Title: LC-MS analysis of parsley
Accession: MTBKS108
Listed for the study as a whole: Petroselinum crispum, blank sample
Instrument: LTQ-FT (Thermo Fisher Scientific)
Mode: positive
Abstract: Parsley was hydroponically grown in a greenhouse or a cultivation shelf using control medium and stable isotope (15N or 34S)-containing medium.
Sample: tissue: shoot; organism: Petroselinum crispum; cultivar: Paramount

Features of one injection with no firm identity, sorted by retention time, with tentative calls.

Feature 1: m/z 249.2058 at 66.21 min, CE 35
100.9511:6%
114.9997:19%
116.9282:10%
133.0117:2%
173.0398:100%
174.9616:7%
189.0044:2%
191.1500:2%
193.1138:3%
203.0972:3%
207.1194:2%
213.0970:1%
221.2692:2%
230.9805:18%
The ion is C13H29O4+. A better scan would help confirm this. Some main peaks are unassigned, so the spectrum may be mixed.

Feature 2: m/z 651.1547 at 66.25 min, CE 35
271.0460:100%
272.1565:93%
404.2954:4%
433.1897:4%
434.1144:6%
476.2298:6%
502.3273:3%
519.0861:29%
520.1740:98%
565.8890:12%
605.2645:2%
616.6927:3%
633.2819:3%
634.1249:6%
The ion is C29H31O17+. A better scan would help confirm this. (p = 0.98)

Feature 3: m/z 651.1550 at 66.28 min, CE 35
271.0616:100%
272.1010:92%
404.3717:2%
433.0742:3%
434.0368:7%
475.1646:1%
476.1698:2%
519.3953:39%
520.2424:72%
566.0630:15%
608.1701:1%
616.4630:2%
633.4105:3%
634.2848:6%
The ion is C29H31O17+. A better scan would help confirm this. Some main peaks are unassigned, so the spectrum may be mixed.

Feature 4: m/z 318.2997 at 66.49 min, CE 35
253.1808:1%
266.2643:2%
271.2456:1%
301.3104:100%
Ion formula probably C18H40NO3+. Some main peaks are unassigned, so the spectrum may be mixed.

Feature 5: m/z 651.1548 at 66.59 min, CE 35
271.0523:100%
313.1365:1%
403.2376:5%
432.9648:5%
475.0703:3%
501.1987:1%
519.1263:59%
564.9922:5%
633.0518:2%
The ion is C29H31O17+. A better scan would help confirm this.

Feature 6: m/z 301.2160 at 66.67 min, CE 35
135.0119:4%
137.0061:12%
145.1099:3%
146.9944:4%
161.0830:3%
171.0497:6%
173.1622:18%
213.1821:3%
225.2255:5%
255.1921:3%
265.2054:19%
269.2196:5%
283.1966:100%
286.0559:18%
Ion formula probably C20H29O2+. A better scan would help confirm this. Some main peaks are unassigned, so the spectrum may be mixed.

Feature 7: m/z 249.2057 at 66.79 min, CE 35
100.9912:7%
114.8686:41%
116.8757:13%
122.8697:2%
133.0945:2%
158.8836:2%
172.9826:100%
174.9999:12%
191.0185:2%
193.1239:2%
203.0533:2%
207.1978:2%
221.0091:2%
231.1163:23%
The ion is C13H29O4+. A better scan would help confirm this. Some main peaks are unassigned, so the spectrum may be mixed.

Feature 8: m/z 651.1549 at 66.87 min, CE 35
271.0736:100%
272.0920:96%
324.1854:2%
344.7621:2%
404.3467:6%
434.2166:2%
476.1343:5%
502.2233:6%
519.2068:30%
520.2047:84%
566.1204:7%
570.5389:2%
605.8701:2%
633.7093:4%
The ion is C29H31O17+. A better scan would help confirm this. Some main peaks are unassigned, so the spectrum may be mixed.

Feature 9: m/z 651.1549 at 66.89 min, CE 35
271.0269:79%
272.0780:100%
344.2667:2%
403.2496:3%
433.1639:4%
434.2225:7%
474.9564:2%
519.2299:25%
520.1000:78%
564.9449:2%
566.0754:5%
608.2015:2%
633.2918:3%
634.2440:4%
The ion is C29H31O17+. A better scan would help confirm this. Some main peaks are unassigned, so the spectrum may be mixed.

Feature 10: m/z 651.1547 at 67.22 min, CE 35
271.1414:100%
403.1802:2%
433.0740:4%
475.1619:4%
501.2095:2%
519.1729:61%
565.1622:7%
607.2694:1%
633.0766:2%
The ion is C29H31O17+. A better scan would help confirm this.

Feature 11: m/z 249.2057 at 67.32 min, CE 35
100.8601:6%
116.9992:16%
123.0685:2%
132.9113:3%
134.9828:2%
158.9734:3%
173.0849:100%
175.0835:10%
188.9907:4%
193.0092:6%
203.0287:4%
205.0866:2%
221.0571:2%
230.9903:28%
The ion is C13H29O4+. A better scan would help confirm this. Some main peaks are unassigned, so the spectrum may be mixed.

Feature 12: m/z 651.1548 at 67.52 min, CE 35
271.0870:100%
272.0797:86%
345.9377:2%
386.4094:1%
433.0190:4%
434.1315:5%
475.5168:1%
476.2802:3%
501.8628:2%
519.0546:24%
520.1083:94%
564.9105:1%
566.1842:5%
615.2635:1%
The ion is C29H31O17+. A better scan would help confirm this. Some main peaks are unassigned, so the spectrum may be mixed.

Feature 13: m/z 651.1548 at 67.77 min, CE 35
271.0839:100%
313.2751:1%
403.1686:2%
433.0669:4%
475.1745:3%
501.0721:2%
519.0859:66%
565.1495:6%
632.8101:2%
The ion is C29H31O17+. A better scan would help confirm this.

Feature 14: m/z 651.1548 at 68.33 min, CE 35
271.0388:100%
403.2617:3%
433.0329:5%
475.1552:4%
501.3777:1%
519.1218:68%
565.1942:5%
The ion is C29H31O17+. A better scan would help confirm this. (p = 0.98)

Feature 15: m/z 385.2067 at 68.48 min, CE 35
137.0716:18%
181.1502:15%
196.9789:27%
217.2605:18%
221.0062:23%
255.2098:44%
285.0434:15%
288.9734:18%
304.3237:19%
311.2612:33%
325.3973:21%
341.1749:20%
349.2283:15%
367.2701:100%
Formula: undetermined. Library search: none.

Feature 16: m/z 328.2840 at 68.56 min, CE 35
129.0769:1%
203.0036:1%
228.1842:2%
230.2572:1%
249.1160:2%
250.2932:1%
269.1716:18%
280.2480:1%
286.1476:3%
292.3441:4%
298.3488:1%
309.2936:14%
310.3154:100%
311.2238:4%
Ion formula probably C19H38NO3+. A better scan would help confirm this. Some main peaks are unassigned, so the spectrum may be mixed.

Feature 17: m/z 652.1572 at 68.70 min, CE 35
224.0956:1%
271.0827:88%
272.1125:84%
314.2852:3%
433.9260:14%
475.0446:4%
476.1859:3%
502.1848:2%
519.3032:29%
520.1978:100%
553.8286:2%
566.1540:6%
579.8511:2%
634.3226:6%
Ion formula probably C29H31O17+. The selected precursor is its M+1 isotope peak.

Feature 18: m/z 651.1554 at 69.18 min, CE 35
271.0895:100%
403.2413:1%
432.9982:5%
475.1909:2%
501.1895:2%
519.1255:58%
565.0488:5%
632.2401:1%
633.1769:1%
The ion is C29H31O17+. A better scan would help confirm this. Some main peaks are unassigned, so the spectrum may be mixed.

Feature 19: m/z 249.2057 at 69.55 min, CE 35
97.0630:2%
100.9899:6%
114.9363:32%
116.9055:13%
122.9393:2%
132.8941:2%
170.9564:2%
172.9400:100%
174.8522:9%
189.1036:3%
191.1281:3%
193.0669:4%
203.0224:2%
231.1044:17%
The ion is C13H29O4+. A better scan would help confirm this. Some main peaks are unassigned, so the spectrum may be mixed.

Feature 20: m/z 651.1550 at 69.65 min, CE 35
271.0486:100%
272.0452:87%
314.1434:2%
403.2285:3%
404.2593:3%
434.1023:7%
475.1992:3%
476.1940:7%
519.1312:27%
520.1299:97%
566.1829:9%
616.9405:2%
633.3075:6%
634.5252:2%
The ion is C29H31O17+. A better scan would help confirm this. Some main peaks are unassigned, so the spectrum may be mixed.

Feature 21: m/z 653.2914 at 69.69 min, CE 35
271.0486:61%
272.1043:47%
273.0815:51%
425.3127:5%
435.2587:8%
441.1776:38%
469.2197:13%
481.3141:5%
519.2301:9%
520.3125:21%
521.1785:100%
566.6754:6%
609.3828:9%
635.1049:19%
Ranked ion formulas (unconfirmed): C31H45N2O13+ (75% of fragment height). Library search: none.

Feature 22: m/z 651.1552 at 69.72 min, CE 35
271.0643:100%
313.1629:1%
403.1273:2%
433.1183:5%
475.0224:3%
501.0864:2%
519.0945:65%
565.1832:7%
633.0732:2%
The ion is C29H31O17+. A better scan would help confirm this.

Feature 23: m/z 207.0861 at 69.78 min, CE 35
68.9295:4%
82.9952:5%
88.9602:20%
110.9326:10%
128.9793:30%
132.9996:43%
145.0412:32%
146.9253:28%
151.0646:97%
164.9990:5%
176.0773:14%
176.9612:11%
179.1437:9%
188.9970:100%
The ion is C8H15O6+. A better scan would help confirm this. Some main peaks are unassigned, so the spectrum may be mixed.

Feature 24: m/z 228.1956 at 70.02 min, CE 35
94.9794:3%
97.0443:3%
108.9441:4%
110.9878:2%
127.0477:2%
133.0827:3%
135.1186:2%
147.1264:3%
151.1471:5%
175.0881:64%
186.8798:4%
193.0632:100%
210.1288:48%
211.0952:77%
Ion formula probably C13H26NO2+. A better scan would help confirm this. Some main peaks are unassigned, so the spectrum may be mixed.

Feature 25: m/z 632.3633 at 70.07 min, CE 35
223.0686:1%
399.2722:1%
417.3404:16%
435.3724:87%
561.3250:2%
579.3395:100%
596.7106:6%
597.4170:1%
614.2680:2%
Ranked ion formulas (unconfirmed): C31H54NO12+ (81% of fragment height). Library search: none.

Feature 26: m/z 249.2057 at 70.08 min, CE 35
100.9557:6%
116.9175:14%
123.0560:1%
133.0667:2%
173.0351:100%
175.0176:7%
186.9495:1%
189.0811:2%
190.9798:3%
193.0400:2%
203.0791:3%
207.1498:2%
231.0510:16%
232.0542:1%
The ion is C13H29O4+. A better scan would help confirm this. Some main peaks are unassigned, so the spectrum may be mixed.

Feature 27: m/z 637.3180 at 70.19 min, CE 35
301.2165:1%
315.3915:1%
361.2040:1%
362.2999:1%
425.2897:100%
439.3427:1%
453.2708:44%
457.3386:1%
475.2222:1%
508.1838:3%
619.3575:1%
Ranked ion formulas (unconfirmed): C27H50N4O11P+ (92% of fragment height). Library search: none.

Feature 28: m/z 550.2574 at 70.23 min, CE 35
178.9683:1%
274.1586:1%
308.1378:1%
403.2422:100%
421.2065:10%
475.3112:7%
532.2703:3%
Ranked ion formulas (unconfirmed): C27H40N3O7S+ (74% of fragment height). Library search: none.

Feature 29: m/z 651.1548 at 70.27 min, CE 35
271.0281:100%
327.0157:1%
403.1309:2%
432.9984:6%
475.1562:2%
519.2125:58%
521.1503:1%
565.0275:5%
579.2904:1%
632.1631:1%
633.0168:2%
The ion is C29H31O17+. A better scan would help confirm this.
